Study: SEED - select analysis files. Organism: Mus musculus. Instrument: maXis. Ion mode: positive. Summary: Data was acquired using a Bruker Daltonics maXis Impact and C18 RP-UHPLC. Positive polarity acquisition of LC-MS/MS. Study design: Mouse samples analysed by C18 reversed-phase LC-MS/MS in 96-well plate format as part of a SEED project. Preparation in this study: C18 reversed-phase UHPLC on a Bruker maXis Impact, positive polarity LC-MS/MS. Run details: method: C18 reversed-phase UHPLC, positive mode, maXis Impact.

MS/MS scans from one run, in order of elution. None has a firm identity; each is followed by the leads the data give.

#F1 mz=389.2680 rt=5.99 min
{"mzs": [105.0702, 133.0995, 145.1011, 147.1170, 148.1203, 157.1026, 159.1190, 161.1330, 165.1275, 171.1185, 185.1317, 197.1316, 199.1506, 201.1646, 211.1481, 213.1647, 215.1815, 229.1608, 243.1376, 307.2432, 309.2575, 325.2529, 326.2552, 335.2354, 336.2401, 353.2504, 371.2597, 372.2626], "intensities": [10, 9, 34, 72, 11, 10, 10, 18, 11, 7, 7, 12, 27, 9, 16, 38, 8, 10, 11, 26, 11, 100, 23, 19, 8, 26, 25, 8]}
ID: Tentatively 3,12-Diketocholanic acid, CC(CCC(=O)O)C1CCC2C3CCC4CC(=O)CCC4(C)C3CC(=O)C12C (C24H36O4, [M+H]+). Likely class: Steroids and steroid derivatives.
Annotated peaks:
325.2529: C23H33O+ (CH2O2 + H2O lost)
309.2575: C23H33+ (CH4O4 lost)
243.1376: C16H19O2+
213.1647: C16H21+
211.1481: C16H19+
201.1646: C15H21+
197.1316: C15H17+
185.1317: C14H17+
165.1275: C11H17O+
161.1330: C12H17+
147.1170: C11H15+
145.1011: C11H13+
105.0702: C8H9+
Structure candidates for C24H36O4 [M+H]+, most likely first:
0.69 3,12-Diketocholanic acid, CC(CCC(=O)O)C1CCC2C3CCC4CC(=O)CCC4(C)C3CC(=O)C12C
0.03 7,12-Dioxo-5beta-cholan-24-oic acid, CC(CCC(=O)O)C1CCC2C3C(=O)CC4CCCCC4(C)C3CC(=O)C12C
0.28 not listed

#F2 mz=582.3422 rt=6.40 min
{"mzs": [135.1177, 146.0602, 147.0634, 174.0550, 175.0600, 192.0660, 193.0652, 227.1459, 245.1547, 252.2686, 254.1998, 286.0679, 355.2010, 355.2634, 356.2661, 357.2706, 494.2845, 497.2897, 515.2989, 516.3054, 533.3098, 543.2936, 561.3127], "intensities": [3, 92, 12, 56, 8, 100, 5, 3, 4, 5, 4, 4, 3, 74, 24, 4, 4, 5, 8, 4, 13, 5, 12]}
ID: C34H48NO7+; most likely C34H47NO7 as [M+H]+. No structure assigned. This scan alone may not settle the call.
Annotated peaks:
515.2989: C30H43O7+ (C4H5N lost)
497.2897: C30H41O6+ (C4H7NO lost)
355.2634: C24H35O2+
252.2686: C17H34N+
193.0652: C14H9O+
192.0660: C10H10NO3+
174.0550: C10H8NO2+
146.0602: C9H8NO+
Structure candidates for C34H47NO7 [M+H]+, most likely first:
0.18 CC(CCC(=O)O)C1CCC2C3C(O)CC4CC(OC(=O)CC5C(=O)Nc6ccccc65)CCC4(C)C3CC(O)C12C (in silico)
0.82 not listed

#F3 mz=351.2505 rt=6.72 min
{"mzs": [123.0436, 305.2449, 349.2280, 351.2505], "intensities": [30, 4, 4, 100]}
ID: Tentatively the lipid FA 18:1;O2 methyl ester (C19H36O4, [M+Na]+). This ion alone may not settle the call.
Annotated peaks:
351.2505: C19H36NaO4+ (precursor)
305.2449: C18H34NaO2+ (CH2O2 lost)
123.0436: C7H7O2+

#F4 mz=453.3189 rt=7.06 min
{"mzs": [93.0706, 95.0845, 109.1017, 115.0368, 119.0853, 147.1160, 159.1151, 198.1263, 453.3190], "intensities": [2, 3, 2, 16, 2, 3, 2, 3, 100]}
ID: Ion formula probably C24H46NaO6+.
Annotated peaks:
453.3190: C24H46NaO6+ (precursor)
147.1160: C11H15+
119.0853: C9H11+
115.0368: C3H8NaO3+
109.1017: C8H13+
93.0706: C7H9+
Structure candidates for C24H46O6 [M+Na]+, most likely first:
0.16 3-(2,3-dihydroxypropoxy)-1,2-dihydroxyhenicos-12-en-4-one, CCCCCCCCC=CCCCCCCCC(=O)C(OCC(O)CO)C(O)CO
0.84 not listed

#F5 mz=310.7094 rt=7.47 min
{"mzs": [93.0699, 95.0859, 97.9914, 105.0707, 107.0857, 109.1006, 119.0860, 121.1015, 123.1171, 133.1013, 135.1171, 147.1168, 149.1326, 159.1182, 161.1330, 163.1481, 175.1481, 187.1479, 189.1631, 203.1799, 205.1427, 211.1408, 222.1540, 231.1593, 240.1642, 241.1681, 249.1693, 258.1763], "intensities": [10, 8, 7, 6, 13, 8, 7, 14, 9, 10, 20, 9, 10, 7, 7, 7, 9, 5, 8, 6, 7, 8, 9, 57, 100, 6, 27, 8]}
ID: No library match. No formula scored well. Small ions: 107.0857 C8H11+, 95.0859 C7H11+, 93.0699 C7H9+.

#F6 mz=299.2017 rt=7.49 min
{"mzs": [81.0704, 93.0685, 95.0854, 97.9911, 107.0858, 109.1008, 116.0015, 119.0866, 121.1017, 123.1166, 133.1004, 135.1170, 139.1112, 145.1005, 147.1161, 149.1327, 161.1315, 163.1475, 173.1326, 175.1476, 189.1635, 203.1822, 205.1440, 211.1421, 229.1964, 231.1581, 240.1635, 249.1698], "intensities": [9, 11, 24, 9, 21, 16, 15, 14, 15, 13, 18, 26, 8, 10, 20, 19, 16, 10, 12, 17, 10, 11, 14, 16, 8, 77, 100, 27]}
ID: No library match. No formula scored well. Small ions: 173.1326 C13H17+, 149.1327 C11H17+, 135.1170 C10H15+, 123.1166 C9H15+, 121.1017 C9H13+, 109.1008 C8H13+, 107.0858 C8H11+, 95.0854 C7H11+.

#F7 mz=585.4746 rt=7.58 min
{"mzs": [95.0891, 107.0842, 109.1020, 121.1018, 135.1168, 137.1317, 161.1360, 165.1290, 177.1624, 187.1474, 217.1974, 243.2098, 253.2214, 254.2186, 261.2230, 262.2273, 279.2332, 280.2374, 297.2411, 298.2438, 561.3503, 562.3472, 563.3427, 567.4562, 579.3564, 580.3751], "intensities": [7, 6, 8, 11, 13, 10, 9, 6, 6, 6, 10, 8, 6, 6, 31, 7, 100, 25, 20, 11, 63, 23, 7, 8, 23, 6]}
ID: Ion formula probably C34H65O7+. This scan alone may not settle the call.

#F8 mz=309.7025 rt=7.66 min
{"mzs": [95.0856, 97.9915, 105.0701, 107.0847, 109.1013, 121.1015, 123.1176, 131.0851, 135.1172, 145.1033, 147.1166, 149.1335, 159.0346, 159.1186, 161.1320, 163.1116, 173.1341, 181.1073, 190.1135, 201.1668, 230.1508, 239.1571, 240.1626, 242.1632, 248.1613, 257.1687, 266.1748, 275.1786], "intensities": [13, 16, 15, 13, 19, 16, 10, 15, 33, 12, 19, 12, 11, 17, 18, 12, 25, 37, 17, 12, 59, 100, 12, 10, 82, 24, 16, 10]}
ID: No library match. No formula scored well. Small ions: 109.1013 C8H13+, 105.0701 C8H9+, 95.0856 C7H11+.

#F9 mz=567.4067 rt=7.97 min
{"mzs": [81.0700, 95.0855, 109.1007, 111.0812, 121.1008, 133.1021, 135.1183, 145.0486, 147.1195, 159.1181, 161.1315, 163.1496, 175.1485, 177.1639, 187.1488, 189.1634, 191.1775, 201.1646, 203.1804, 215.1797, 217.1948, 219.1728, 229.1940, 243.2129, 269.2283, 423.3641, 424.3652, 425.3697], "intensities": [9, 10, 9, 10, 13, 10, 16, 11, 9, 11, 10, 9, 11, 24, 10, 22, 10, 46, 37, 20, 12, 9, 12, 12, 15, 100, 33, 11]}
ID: Ion formula probably C36H55O5+.

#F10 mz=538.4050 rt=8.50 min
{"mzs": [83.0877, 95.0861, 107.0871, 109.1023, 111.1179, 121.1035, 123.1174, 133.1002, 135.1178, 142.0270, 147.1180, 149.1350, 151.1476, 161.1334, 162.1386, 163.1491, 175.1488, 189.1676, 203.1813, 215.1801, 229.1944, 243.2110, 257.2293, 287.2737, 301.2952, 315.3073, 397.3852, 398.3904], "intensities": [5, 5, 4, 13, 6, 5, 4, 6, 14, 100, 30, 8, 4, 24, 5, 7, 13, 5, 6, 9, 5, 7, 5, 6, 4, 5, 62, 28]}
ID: Likely CCC(CCC(C)C1CCC2C3CC=C4CC(OP(=O)(O)OCCN)CCC4(C)C3CCC12C)C(C)C (C31H56NO4P, [M+H]+). Likely class: Steroids and steroid derivatives.
Annotated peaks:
287.2737: C21H35+
243.2110: C18H27+
229.1944: C17H25+
215.1801: C16H23+
175.1488: C13H19+
163.1491: C12H19+
161.1334: C12H17+
142.0270: C2H9NO4P+
135.1178: C10H15+
95.0861: C7H11+
Structure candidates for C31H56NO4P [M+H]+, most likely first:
0.74 CCC(CCC(C)C1CCC2C3CC=C4CC(OP(=O)(O)OCCN)CCC4(C)C3CCC12C)C(C)C
0.26 not listed

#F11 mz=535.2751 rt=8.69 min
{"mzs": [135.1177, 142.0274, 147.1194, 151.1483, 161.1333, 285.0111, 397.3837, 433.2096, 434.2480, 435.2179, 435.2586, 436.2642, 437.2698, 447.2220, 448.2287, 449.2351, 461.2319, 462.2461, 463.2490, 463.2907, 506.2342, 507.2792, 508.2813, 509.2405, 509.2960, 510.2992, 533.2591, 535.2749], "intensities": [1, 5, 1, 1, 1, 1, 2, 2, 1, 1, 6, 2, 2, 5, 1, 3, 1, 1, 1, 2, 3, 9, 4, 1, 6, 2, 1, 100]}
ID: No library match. No formula scored well. Losses from the precursor: CO to 507.2792. Small ions: 151.1483 C11H19+.

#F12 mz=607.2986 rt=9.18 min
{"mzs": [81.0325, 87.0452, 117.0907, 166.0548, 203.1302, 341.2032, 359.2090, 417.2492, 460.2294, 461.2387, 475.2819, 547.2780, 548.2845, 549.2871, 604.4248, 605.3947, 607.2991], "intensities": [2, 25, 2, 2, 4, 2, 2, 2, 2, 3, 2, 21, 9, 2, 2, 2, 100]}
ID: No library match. No formula scored well. Losses from the precursor: C2H4O2 to 547.2780. Small ions: 117.0907 C6H13O2+.

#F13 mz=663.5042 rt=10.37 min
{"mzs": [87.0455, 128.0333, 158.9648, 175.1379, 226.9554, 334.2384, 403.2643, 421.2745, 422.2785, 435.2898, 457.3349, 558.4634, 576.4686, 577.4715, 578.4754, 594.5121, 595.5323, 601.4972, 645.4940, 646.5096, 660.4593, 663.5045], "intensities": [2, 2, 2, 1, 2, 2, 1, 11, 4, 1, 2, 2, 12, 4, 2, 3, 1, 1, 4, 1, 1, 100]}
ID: Reads as inorganic or metal-containing ion. This scan alone may not settle the call.

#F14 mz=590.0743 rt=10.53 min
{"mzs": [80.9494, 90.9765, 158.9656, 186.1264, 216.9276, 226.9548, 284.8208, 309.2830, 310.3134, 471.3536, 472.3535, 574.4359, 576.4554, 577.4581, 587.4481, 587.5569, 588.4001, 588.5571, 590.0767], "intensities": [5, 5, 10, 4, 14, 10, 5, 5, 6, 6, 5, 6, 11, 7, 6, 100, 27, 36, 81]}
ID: Reads as inorganic or metal-containing ion.

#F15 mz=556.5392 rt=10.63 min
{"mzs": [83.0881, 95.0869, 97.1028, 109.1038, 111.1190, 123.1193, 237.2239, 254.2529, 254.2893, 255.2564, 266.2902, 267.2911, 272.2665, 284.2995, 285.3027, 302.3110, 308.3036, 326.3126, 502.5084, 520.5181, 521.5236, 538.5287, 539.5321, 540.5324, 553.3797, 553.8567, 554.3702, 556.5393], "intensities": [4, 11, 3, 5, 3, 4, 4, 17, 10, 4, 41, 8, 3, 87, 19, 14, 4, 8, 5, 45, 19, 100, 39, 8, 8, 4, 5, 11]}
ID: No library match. No formula scored well. Losses from the precursor: H2O to 538.5287, 2 H2O to 520.5181.

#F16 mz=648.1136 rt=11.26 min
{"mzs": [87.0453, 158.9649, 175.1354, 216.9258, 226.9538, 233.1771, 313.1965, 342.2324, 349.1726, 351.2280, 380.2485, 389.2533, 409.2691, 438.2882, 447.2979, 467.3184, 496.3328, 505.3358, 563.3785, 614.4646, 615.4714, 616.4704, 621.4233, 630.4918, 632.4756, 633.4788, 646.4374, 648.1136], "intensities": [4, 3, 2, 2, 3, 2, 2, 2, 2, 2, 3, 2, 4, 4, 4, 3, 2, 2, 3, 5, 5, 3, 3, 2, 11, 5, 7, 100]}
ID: Reads as inorganic or metal-containing ion. This scan alone may not settle the call.

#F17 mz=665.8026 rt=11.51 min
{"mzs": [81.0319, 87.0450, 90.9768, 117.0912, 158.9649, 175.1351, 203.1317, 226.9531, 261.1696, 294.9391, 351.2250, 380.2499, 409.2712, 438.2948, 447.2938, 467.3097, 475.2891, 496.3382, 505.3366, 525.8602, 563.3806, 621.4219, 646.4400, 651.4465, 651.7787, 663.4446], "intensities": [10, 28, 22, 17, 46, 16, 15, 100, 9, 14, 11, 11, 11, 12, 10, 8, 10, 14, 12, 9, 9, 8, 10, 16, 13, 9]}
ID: Reads as inorganic or metal-containing ion. This scan alone may not settle the call.

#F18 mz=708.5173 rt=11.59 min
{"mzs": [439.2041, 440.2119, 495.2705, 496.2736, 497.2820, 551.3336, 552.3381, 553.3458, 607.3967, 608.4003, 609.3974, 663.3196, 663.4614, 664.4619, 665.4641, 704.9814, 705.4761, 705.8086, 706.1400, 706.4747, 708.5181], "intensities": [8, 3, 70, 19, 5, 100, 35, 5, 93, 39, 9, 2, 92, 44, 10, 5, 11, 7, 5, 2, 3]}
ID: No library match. Ranked ion formulas (unconfirmed): C37H75NO9P+, score 0.51. If right, neutral C37H74NO9P, [M+H]+. If C37H75NO9P+: main product ions: 663.4614 C35H68O9P+, 607.3967 C31H60O9P+, 551.3336 C27H52O9P+, 495.2705 C23H44O9P+.

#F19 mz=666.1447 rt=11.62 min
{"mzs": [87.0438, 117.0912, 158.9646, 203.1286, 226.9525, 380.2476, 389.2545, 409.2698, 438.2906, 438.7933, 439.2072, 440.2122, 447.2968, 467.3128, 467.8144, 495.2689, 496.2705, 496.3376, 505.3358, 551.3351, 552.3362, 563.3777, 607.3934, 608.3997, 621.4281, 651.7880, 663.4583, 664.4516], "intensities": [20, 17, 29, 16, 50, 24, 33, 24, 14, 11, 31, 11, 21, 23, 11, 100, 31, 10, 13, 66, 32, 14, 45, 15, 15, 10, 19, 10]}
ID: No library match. No formula scored well. Small ions: 117.0912 C6H13O2+, 87.0438 C4H7O2+.
